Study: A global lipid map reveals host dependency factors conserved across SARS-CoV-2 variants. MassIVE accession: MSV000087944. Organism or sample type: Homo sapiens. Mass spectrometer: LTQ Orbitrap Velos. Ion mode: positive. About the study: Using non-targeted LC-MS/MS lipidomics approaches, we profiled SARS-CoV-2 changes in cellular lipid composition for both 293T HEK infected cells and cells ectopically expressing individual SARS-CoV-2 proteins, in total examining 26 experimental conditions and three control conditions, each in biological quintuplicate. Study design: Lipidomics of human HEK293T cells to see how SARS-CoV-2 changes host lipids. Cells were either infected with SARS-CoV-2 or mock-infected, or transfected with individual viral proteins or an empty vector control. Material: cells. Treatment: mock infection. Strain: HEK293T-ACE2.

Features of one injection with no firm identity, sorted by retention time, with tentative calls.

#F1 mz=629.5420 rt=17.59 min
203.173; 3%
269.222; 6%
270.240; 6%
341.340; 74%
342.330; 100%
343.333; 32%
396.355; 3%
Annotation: Ion formula probably C41H71O4+. What was isolated is the M+2 isotope of that ion.

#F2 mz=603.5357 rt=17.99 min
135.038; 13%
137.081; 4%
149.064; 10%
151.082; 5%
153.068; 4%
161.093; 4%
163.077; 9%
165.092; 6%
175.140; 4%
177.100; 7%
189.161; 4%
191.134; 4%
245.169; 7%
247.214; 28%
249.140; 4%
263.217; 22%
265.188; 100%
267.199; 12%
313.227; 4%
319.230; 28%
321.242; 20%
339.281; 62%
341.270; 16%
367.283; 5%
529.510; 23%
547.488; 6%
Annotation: Composition C39H71O4+; not identified further. This scan alone may not settle the call. Some main peaks are unassigned, so the spectrum may be mixed.

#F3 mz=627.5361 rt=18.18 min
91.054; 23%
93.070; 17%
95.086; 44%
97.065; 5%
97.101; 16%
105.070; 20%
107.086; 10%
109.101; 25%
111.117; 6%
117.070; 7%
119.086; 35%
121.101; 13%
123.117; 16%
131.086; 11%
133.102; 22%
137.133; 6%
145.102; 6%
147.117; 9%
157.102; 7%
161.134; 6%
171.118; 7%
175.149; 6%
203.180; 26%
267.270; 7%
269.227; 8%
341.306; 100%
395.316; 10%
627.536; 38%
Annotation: Ion formula probably C41H71O4+.
Peak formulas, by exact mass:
627.536: precursor
395.316: C24H43O4+
341.306: C21H41O3+
269.227: C20H29+
267.270: C18H35O+
203.180: C15H23+
175.149: C13H19+
171.118: C13H15+
161.134: C12H17+
157.102: C12H13+
147.117: C11H15+
145.102: C11H13+
137.133: C10H17+
133.102: C10H13+
131.086: C10H11+
123.117: C9H15+
121.101: C9H13+
119.086: C9H11+
117.070: C9H9+
111.117: C8H15+
109.101: C8H13+
107.086: C8H11+
105.070: C8H9+
97.101: C7H13+
97.065: C6H9O+
95.086: C7H11+
93.070: C7H9+
91.054: C7H7+

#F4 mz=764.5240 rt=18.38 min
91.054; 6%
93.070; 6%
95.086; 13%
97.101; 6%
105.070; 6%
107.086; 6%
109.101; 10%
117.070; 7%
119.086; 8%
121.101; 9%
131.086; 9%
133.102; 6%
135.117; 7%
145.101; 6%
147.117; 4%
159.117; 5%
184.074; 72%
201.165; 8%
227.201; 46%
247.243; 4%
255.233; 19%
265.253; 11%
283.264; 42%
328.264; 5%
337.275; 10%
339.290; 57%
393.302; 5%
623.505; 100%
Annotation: Composition C43H75NO8P+; not identified further. Class: Glycerophospholipids. This scan alone may not settle the call. Confidence 0.95.
Peak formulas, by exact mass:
623.505: C41H67O4+
393.302: C24H41O4+
339.290: C21H39O3+
337.275: C21H37O3+
328.264: C22H34NO+
283.264: C18H35O2+
265.253: C18H33O+
255.233: C16H31O2+
227.201: C14H27O2+
201.165: C15H21+
184.074: C5H15NO4P+
159.117: C12H15+
145.101: C11H13+
135.117: C10H15+
133.102: C10H13+
131.086: C10H11+
121.101: C9H13+
119.086: C9H11+
117.070: C9H9+
109.101: C8H13+
107.086: C8H11+
105.070: C8H9+
97.101: C7H13+
95.086: C7H11+
93.070: C7H9+
91.054: C7H7+

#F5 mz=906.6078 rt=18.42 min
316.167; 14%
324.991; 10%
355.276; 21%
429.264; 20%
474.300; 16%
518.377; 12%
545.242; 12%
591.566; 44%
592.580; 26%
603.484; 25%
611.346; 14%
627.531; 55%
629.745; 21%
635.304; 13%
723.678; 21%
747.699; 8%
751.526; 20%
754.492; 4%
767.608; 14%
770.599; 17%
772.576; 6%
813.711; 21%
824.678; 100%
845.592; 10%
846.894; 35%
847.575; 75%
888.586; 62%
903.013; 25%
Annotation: Ion formula probably C47H89NO13P+. This scan alone may not settle the call.

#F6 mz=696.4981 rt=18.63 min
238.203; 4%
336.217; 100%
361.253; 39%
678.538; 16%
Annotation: Composition C39H71NO7P+; not identified further. This scan alone may not settle the call.

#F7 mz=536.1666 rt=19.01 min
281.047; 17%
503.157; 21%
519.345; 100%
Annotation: Reads as siloxane background ion. This scan alone may not settle the call. Confidence 0.93.

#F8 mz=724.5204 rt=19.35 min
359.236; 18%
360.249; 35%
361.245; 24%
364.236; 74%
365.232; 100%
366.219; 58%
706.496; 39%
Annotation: Ion formula probably C41H73NO7P+. What was isolated is the M+2 isotope of that ion.

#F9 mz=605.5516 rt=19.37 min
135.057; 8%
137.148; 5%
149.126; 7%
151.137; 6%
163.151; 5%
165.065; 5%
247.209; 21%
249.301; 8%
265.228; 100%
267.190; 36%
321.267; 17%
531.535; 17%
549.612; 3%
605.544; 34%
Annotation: Ion formula probably C39H73O4+. This scan alone may not settle the call. Some main peaks are unassigned, so the spectrum may be mixed.

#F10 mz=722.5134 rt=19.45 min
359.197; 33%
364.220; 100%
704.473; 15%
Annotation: Composition C41H73NO7P+; not identified further. Class: Glycerophospholipids. This scan alone may not settle the call. Confidence 0.98.

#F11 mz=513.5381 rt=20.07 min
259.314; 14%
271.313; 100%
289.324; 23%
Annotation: Reads as inorganic or metal-containing ion. This scan alone may not settle the call. Confidence 0.78.

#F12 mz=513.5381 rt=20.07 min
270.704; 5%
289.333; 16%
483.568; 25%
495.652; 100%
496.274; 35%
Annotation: Reads as inorganic or metal-containing ion. This scan alone may not settle the call. Confidence 0.78.

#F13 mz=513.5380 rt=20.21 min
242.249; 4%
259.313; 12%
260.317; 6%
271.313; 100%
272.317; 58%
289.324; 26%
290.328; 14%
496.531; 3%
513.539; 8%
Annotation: Reads as inorganic or metal-containing ion. This scan alone may not settle the call. Confidence 0.78.

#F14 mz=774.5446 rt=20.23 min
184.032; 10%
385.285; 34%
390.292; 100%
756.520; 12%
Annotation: Composition C45H77NO7P+; not identified further. Class: Glycerophospholipids. This scan alone may not settle the call. Confidence 0.97.

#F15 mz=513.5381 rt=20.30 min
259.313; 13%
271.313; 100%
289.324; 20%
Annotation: Reads as inorganic or metal-containing ion. This scan alone may not settle the call. Confidence 0.78.

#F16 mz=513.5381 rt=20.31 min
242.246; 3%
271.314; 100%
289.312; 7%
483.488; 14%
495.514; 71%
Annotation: Reads as inorganic or metal-containing ion. This scan alone may not settle the call. Confidence 0.78.

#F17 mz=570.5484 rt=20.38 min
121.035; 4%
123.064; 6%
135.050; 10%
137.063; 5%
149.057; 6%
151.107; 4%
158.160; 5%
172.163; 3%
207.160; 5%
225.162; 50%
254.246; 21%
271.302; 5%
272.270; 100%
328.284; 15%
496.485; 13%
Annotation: Ion formula probably C35H72NO4+. This scan alone may not settle the call.

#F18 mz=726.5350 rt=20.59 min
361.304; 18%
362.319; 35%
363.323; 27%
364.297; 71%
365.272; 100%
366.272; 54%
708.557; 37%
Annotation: Ion formula probably C41H75NO7P+. What was isolated is the M+2 isotope of that ion. Confidence 0.52.

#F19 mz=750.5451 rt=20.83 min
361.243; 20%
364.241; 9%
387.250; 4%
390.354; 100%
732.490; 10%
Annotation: Ion formula probably C43H77NO7P+. This scan alone may not settle the call. Some main peaks are unassigned, so the spectrum may be mixed.
